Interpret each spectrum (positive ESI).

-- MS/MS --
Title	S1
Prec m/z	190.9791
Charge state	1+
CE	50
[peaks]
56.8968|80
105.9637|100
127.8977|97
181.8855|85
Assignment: Reads as inorganic or metal-containing ion. Estimated probability 0.65. RT 16.5 min.

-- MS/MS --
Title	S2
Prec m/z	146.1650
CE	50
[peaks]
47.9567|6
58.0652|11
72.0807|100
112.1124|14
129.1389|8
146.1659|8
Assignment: [M+H]+ of C7H19N3; probably spermidine, NCCCCNCCCN or a near isomer. Estimated probability 0.83. The spectrum may be mixed. RT 16.7 min.
Structure candidates for C7H19N3 [M+H]+, most likely first: spermidine, NCCCCNCCCN, p=45%; something else, p=55%
Assigned peaks: 58.0652 C3H8N+; 72.0807 C4H10N+; 129.1389 C7H17N2+; 146.1659 C7H20N3+ (precursor)

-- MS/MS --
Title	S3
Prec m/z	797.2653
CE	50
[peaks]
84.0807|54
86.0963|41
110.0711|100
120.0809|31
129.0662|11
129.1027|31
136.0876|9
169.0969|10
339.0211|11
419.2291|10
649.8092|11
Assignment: Unknown. The spectrum may be mixed. RT 16.6 min.

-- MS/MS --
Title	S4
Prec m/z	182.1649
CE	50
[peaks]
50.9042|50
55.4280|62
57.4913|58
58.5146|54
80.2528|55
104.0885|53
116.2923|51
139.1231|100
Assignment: Tentative composition C10H20N3+. Some main peaks are unassigned, so the spectrum may be mixed. The spectrum may be mixed. RT 16.6 min.

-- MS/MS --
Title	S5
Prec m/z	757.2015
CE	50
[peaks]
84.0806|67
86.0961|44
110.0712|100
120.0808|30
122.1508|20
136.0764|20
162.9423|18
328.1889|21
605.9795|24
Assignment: Unknown. The spectrum may be mixed. RT 16.1 min.

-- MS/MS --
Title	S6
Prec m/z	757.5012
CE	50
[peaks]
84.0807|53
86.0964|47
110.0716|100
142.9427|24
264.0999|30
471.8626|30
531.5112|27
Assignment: No annotation. The spectrum may be mixed. RT 16.1 min.

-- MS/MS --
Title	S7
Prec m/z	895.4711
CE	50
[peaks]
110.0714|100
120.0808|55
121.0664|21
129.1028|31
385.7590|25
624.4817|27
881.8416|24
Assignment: Unknown. The spectrum may be mixed. RT 16.3 min.

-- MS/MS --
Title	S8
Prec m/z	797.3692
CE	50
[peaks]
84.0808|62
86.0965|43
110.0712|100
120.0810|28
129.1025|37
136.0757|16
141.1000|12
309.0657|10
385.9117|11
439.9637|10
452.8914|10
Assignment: No annotation. The spectrum may be mixed. RT 16.2 min.

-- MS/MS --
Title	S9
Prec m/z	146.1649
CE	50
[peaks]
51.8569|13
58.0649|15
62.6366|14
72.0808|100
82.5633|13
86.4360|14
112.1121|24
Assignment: [M+H]+ of C7H19N3; probably spermidine, NCCCCNCCCN or a near isomer. Likely class: Organonitrogen compounds. Estimated probability 0.84. RT 16.1 min.
Structure candidates for C7H19N3 [M+H]+, most likely first: spermidine, NCCCCNCCCN, p=45%; something else, p=55%
Assigned peaks: 58.0649 C3H8N+; 72.0808 C4H10N+

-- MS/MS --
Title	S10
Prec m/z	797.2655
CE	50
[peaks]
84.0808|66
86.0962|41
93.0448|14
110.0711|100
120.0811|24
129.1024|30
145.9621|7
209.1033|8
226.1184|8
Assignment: No confident match or formula. The spectrum may be mixed. RT 16.2 min.

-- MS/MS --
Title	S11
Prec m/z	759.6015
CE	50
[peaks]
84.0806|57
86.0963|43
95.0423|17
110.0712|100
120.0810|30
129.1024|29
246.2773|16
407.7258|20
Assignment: No annotation. The spectrum may be mixed. RT 16.1 min.

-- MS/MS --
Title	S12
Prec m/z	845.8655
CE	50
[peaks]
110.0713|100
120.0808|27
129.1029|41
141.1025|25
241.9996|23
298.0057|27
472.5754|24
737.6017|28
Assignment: Not annotated. The spectrum may be mixed. RT 16.4 min.

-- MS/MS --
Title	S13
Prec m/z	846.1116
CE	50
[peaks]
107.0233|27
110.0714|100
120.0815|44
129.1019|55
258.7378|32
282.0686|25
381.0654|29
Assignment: No annotation. RT 16.4 min.

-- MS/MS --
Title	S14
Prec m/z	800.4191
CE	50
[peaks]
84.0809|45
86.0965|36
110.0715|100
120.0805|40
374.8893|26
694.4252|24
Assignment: Not annotated. RT 16.5 min.

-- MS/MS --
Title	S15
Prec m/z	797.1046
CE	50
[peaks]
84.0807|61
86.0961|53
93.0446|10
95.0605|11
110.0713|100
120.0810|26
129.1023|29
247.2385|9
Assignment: No annotation. The spectrum may be mixed. RT 16.1 min.

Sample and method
Instrument: Thermo Orbitrap Exploris 240
Sample: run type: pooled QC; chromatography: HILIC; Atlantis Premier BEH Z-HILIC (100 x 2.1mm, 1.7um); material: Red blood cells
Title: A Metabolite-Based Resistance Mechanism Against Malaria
